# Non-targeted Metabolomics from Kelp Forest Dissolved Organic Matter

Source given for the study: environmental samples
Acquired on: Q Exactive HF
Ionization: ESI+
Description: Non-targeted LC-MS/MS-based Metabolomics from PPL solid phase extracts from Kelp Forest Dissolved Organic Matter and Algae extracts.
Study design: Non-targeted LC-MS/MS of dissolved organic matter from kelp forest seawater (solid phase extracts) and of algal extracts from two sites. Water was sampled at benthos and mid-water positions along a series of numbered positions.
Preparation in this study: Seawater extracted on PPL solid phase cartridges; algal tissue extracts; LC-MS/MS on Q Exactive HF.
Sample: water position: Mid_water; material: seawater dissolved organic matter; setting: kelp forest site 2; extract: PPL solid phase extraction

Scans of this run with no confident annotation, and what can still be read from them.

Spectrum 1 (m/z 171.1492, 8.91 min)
- 55.0549;11 <C4H7+>
- 69.0704;4
- 71.9299;3
- 72.0450;95 <C3H6NO+ loss of C6H13N>
- 81.0700;2
- 83.0861;29 <C6H11+ loss of C3H8N2O>
- 89.0714;100 <C3H9N2O+ loss of C6H10>
- 89.9404;13
- 93.0706;4
- 100.1124;6 <C6H14N+ loss of C3H5NO>
- 107.0859;2
- 107.9505;10
- 120.0234;3
- 125.9613;9
- 128.0620;6
- 128.9517;2
- 129.0705;4
- 129.9529;2
- 130.0078;3
- 130.9665;13
- 142.1461;4
- 143.0854;19
- 148.0186;4
- 148.9770;43
- 148.9987;2
- 156.0933;22
- 171.1494;91 <precursor>
Result: [M+H]+ of C9H18N2O; best candidate, uncertain: 3-Cyclohexyl-1,1-dimethylurea, CN(C)C(=O)NC1CCCCC1.
Chance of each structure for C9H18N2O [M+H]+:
3-Cyclohexyl-1,1-dimethylurea, CN(C)C(=O)NC1CCCCC1 0.54
other 0.46

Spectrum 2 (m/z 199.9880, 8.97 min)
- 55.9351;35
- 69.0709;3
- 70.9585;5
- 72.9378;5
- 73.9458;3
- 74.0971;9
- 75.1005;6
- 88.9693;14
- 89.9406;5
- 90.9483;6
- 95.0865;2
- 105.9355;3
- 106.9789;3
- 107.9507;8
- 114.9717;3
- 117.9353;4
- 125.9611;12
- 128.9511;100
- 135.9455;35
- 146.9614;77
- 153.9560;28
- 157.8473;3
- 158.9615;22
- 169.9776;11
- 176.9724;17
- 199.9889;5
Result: Likely inorganic or metal-containing ion.

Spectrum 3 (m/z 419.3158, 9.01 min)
- 57.0706;45 <C4H9+>
- 67.0548;8 <C5H7+>
- 69.0701;5 <C5H9+>
- 71.0862;100 <C5H11+>
- 74.0971;38
- 81.0704;12 <C6H9+>
- 85.1017;41 <C6H13+>
- 93.0703;10 <C7H9+>
- 95.0496;5 <C6H7O+>
- 95.0859;11 <C7H11+>
- 99.0443;5 <C5H7O2+>
- 107.0858;11 <C8H11+>
- 109.0651;11 <C7H9O+>
- 109.1015;9 <C8H13+>
- 119.0861;7 <C9H11+>
- 121.1009;11 <C9H13+>
- 123.0811;6 <C8H11O+>
- 125.8871;5
- 131.0861;6 <C10H11+>
- 133.1013;9 <C10H13+>
- 135.0804;9 <C9H11O+>
- 137.0606;6 <C8H9O2+>
- 145.1016;8 <C11H13+>
- 149.0236;76 <C8H5O3+>
- 149.0970;6 <C10H13O+>
- 161.0966;7 <C11H13O+>
- 167.0690;6
- 171.1168;7 <C13H15+>
- 173.0961;6 <C12H13O+>
- 175.0736;6
- 187.1122;5 <C13H15O+>
- 197.1340;5
- 303.3381;7
- 373.1350;9
- 391.1462;40
Result: [M+H]+ of C26H42O4; a weak lead is Diisononyl phthalate, CC(C)CCCCCCOC(=O)c1ccccc1C(=O)OCCCCCCC(C)C or something close to it. Class: Benzene and substituted derivatives.
Chance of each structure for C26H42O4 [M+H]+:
Diisononyl phthalate, CC(C)CCCCCCOC(=O)c1ccccc1C(=O)OCCCCCCC(C)C 0.58
Bis(3,5,5-trimethylhexyl) phthalate, CC(CCOC(=O)c1ccccc1C(=O)OCCC(C)CC(C)(C)C)CC(C)(C)C 0.04
other 0.38

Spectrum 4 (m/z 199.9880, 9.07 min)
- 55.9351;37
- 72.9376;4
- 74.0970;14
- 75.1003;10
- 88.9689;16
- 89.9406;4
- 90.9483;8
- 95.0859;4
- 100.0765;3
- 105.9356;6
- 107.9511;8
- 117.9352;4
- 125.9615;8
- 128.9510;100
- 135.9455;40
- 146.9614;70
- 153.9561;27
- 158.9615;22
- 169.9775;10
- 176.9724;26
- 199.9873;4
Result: Likely inorganic or metal-containing ion.

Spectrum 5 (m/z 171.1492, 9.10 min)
- 55.0549;10 <C4H7+>
- 69.0705;6 <C5H9+>
- 72.0450;79 <C3H6NO+ loss of C6H13N>
- 79.0548;3
- 83.0861;27 <C6H11+ loss of C3H8N2O>
- 89.0714;100 <C3H9N2O+ loss of C6H10>
- 89.9402;8
- 93.0701;2
- 97.0078;3
- 97.0652;2
- 100.1123;5 <C6H14N+ loss of C3H5NO>
- 107.0859;3
- 107.9504;7
- 111.0443;4
- 111.0807;2
- 125.9614;5
- 128.0625;7
- 129.0696;5
- 130.9665;7
- 142.0784;2
- 142.1465;3
- 143.0854;17
- 148.9771;24
- 156.0935;28
- 171.1492;87 <precursor>
Result: [M+H]+ of C9H18N2O; best candidate, uncertain: 3-Cyclohexyl-1,1-dimethylurea, CN(C)C(=O)NC1CCCCC1.
Chance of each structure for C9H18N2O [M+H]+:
3-Cyclohexyl-1,1-dimethylurea, CN(C)C(=O)NC1CCCCC1 0.54
other 0.46

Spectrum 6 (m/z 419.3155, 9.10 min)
- 57.0705;54 <C4H9+>
- 71.0862;100 <C5H11+>
- 74.0970;43
- 75.1005;7
- 79.0551;6 <C6H7+>
- 85.1019;47 <C6H13+>
- 93.0704;12 <C7H9+>
- 95.0858;8 <C7H11+>
- 99.0814;6 <C6H11O+>
- 107.0858;14 <C8H11+>
- 109.0651;7 <C7H9O+>
- 119.0854;6 <C9H11+>
- 121.1013;9 <C9H13+>
- 123.0809;8 <C8H11O+>
- 129.0697;6 <C10H9+>
- 135.0801;8 <C9H11O+>
- 143.0854;7 <C11H11+>
- 145.1013;10 <C11H13+>
- 147.0809;7 <C10H11O+>
- 149.0235;84 <C8H5O3+>
- 149.0958;9 <C10H13O+>
- 157.1017;7 <C12H13+>
- 159.1174;7 <C12H15+>
- 161.0958;11 <C11H13O+>
- 163.0758;7 <C10H11O2+>
- 171.0805;7 <C12H11O+>
- 171.1171;9 <C13H15+>
- 183.1182;6 <C14H15+>
- 189.1285;8 <C13H17O+>
- 309.1482;7
- 313.1801;7
- 391.1466;27
Result: C26H43O4+; most likely C26H42O4 as [M+H]+. No structure assigned. Class: Benzene and substituted derivatives.
Chance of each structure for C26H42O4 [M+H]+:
Maxacalcitol, C=C1C(=CC=C2CCCC3(C)C2CCC3C(C)OCCC(C)(C)O)CC(O)CC1O 0.30
Diisononyl phthalate, CC(C)CCCCCCOC(=O)c1ccccc1C(=O)OCCCCCCC(C)C 0.24
Octyl decyl phthalate, CCCCCCCCCCOC(=O)c1ccccc1C(=O)OCCCCCCCC 0.07
Bis(3,5,5-trimethylhexyl) phthalate, CC(CCOC(=O)c1ccccc1C(=O)OCCC(C)CC(C)(C)C)CC(C)(C)C 0.06
Dinonyl phthalate, CCCCCCCCCOC(=O)c1ccccc1C(=O)OCCCCCCCCC 0.05
other 0.28

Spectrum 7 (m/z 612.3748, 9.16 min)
- 57.0705;6 <C4H9+>
- 74.0971;48
- 87.0445;7 <C4H7O2+>
- 89.0602;56 <C4H9O2+>
- 99.0805;3
- 105.0703;100 <C8H9+>
- 121.0648;9 <C8H9O+>
- 129.0698;3
- 131.0851;7 <C10H11+>
- 133.0861;28 <C6H13O3+>
- 147.0803;7 <C10H11O+>
- 165.0914;7 <C10H13O2+>
- 177.1128;5 <C8H17O4+>
- 217.2688;12
- 225.1289;15 <C16H17O+>
- 269.1537;10 <C18H21O2+>
- 271.1065;3
- 314.1679;3
Result: Ion formula probably C32H54NO10+. A better scan would help confirm this.

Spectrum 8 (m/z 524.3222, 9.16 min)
- 57.0706;7 <C4H9+>
- 74.0971;100
- 89.0603;22
- 94.0538;3
- 95.0495;3
- 105.0703;37 <C8H9+>
- 121.0648;10 <C8H9O+>
- 133.0860;11
- 165.0913;3
- 225.1267;7
- 269.1528;5
- 303.3247;5
- 331.9642;3
- 335.2773;3
Result: Ion formula probably C28H46NO8+.

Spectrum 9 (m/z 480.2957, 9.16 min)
- 57.0707;12 <C4H9+>
- 74.0971;100
- 89.0602;12
- 104.1076;4
- 105.0702;24 <C8H9+>
- 115.8490;4
- 131.0862;4
- 165.0879;4
- 184.0735;10 <C9H12O4+•>
- 220.8373;9
- 280.8602;3
- 290.0569;4
Result: The ion is C26H42NO7+. A better scan would help confirm this.

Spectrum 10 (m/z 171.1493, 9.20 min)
- 55.0550;13 <C4H7+>
- 69.0706;3
- 72.0451;82 <C3H6NO+ loss of C6H13N>
- 73.0291;2
- 83.0861;27 <C6H11+ loss of C3H8N2O>
- 89.0715;100 <C3H9N2O+ loss of C6H10>
- 89.9404;8
- 93.0700;3
- 100.1125;5 <C6H14N+ loss of C3H5NO>
- 107.9510;4
- 111.0441;3
- 125.9611;7
- 128.0619;7
- 129.0703;4
- 129.9520;2
- 130.9666;8
- 143.0854;19
- 148.9772;22
- 156.0936;30
- 171.1494;92 <precursor>
Result: [M+H]+ of C9H18N2O; best candidate, uncertain: 3-Cyclohexyl-1,1-dimethylurea, CN(C)C(=O)NC1CCCCC1.
Chance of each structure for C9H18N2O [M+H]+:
3-Cyclohexyl-1,1-dimethylurea, CN(C)C(=O)NC1CCCCC1 0.55
other 0.45

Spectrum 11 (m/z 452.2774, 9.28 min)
- 54.9993;3
- 57.0706;11 <C4H9+>
- 69.0704;4 <C5H9+>
- 74.0970;100 <C4H12N+>
- 81.0704;4
- 83.0862;3
- 95.0864;3
- 102.0555;5 <C4H8NO2+>
- 159.0803;4
- 193.9979;3
- 219.1886;11
- 311.2591;8 <C19H35O3+>
- 341.0508;3
Result: C21H43NO7P+; most likely C21H42NO7P as [M+H]+. No structure assigned. Class: Glycerophospholipids. A better scan would help confirm this.

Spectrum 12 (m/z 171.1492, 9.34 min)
- 55.0550;21 <C4H7+>
- 57.0706;2
- 69.0705;5 <C5H9+>
- 72.0451;80 <C3H6NO+ loss of C6H13N>
- 79.0548;3
- 83.0496;7 <C5H7O+ loss of C4H12N2>
- 83.0861;30 <C6H11+ loss of C3H8N2O>
- 89.0715;100 <C3H9N2O+ loss of C6H10>
- 93.0702;3
- 97.1015;5 <C7H13+ loss of C2H6N2O>
- 97.9941;2
- 100.1123;4
- 101.0601;12
- 105.0696;2
- 107.9512;3
- 111.0446;8
- 111.0805;3
- 125.0965;4 <C8H13O+ loss of CH6N2>
- 125.9617;3
- 128.0621;8
- 129.0548;3
- 129.0701;3
- 130.9663;6
- 139.0752;4
- 143.0857;21
- 148.9771;20
- 156.0935;29
- 171.1494;88 <precursor>
Result: [M+H]+ of C9H18N2O; best candidate, uncertain: 3-Cyclohexyl-1,1-dimethylurea, CN(C)C(=O)NC1CCCCC1.
Chance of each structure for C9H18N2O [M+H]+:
3-Cyclohexyl-1,1-dimethylurea, CN(C)C(=O)NC1CCCCC1 0.54
other 0.46

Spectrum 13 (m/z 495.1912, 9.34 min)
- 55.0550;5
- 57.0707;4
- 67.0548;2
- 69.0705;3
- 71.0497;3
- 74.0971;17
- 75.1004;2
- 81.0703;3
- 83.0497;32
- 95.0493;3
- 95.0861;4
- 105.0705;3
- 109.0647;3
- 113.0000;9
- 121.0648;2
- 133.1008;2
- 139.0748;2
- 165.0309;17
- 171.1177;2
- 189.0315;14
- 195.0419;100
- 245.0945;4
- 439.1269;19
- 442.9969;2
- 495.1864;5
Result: Likely metal adduct ion. A better scan would help confirm this.

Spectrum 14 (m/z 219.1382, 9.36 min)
- 81.0703;16 <C6H9+>
- 91.0546;14 <C7H7+>
- 93.0702;20 <C7H9+>
- 95.0859;15 <C7H11+>
- 105.0701;24 <C8H9+>
- 107.0861;23 <C8H11+>
- 117.0702;15 <C9H9+>
- 119.0861;24 <C9H11+>
- 121.0655;9 <C8H9O+ loss of C6H10O>
- 121.1015;21 <C9H13+ loss of C5H6O2>
- 131.0858;34 <C10H11+ loss of C4H8O2>
- 133.1011;18 <C10H13+ loss of C4H6O2>
- 135.0804;13 <C9H11O+ loss of C5H8O>
- 135.1168;11 <C10H15+ loss of C4H4O2>
- 145.1016;43 <C11H13+ loss of C3H6O2>
- 147.1167;8 <C11H15+ loss of C3H4O2>
- 149.0598;10 <C9H9O2+ loss of C5H10>
- 149.0963;12 <C10H13O+ loss of C4H6O>
- 159.0804;31 <C11H11O+ loss of C3H8O>
- 159.1171;57 <C12H15+ loss of C2H4O2>
- 161.1322;16 <C12H17+ loss of C2H2O2>
- 163.0754;11 <C10H11O2+ loss of C4H8>
- 163.1121;16 <C11H15O+ loss of C3H4O>
- 173.0968;20 <C12H13O+ loss of C2H6O>
- 173.1327;51 <C13H17+ loss of CH2O2>
- 175.1481;12 <C13H19+ loss of CO2>
- 177.0908;17 <C11H13O2+ loss of C3H6>
- 177.1274;11 <C12H17O+ loss of C2H2O>
- 187.1116;11 <C13H15O+ loss of CH4O>
- 191.1061;10
- 191.1430;13 <C13H19O+ loss of CO>
- 201.0905;10
- 201.1272;29 <C14H17O+ loss of H2O>
- 201.1635;10
- 203.1434;59
- 219.1378;100 <precursor>
Result: The ion is C14H19O2+.

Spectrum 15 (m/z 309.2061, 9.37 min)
- 57.0706;100 <C4H9+>
- 67.0549;13 <C5H7+>
- 69.0704;15 <C5H9+>
- 81.0704;14 <C6H9+>
- 93.0702;13 <C7H9+>
- 95.0859;28 <C7H11+>
- 105.0702;17 <C8H9+>
- 107.0859;23 <C8H11+>
- 109.0653;17 <C7H9O+>
- 111.0807;13 <C7H11O+>
- 119.0861;28 <C9H11+>
- 121.1016;22 <C9H13+>
- 123.0809;18 <C8H11O+>
- 133.1017;22 <C10H13+>
- 135.0811;16 <C9H11O+>
- 143.0861;14 <C11H11+>
- 147.0803;16 <C10H11O+>
- 147.1171;18 <C11H15+>
- 149.0965;21 <C10H13O+>
- 151.0753;14 <C9H11O2+>
- 157.1013;26 <C12H13+>
- 159.0813;13 <C11H11O+>
- 159.1172;13 <C12H15+>
- 161.0965;28 <C11H13O+>
- 163.0756;15 <C10H11O2+>
- 165.0916;13 <C10H13O2+>
- 167.0703;27 <C9H11O3+>
- 171.1178;15
- 175.1114;25 <C12H15O+>
- 179.1073;18 <C11H15O2+>
- 189.0914;17
- 189.1276;17 <C13H17O+>
- 199.1117;15
- 217.1220;14
- 231.1378;15 <C15H19O2+ loss of C3H10O2>
- 249.1856;15 <C16H25O2+ loss of C2H4O2>
Result: C18H29O4+; most likely C18H28O4 as [M+H]+. No structure assigned.

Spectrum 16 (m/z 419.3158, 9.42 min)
- 57.0706;44 <C4H9+>
- 69.0704;10 <C5H9+>
- 71.0862;100 <C5H11+>
- 74.0970;32
- 81.0703;7 <C6H9+>
- 85.1018;54 <C6H13+>
- 93.0702;13 <C7H9+>
- 95.0494;6 <C6H7O+>
- 95.0861;12 <C7H11+>
- 105.0706;12 <C8H9+>
- 107.0861;9 <C8H11+>
- 109.0656;8 <C7H9O+>
- 109.1016;8 <C8H13+>
- 119.0858;16 <C9H11+>
- 121.1015;13 <C9H13+>
- 125.0601;6 <C7H9O2+>
- 133.1009;10 <C10H13+>
- 137.0956;9 <C9H13O+>
- 139.0753;8 <C8H11O2+>
- 145.0643;7 <C10H9O+>
- 145.1007;12 <C11H13+>
- 147.1169;6 <C11H15+>
- 149.0232;79 <C8H5O3+>
- 149.0959;11 <C10H13O+>
- 159.0796;9
- 161.0961;12 <C11H13O+>
- 173.0955;8
- 175.1124;8 <C12H15O+>
- 187.1125;7 <C13H15O+>
- 197.1323;8 <C15H17+>
- 215.1076;11 <C14H15O2+>
- 217.1206;7
- 237.1674;7
- 267.1382;7
- 281.1154;8
- 391.1442;11
Result: [M+H]+ of C26H42O4; a weak lead is Diisononyl phthalate, CC(C)CCCCCCOC(=O)c1ccccc1C(=O)OCCCCCCC(C)C or something close to it. Class: Benzene and substituted derivatives.
Chance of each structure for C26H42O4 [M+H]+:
Diisononyl phthalate, CC(C)CCCCCCOC(=O)c1ccccc1C(=O)OCCCCCCC(C)C 0.58
Bis(3,5,5-trimethylhexyl) phthalate, CC(CCOC(=O)c1ccccc1C(=O)OCCC(C)CC(C)(C)C)CC(C)(C)C 0.04
other 0.38
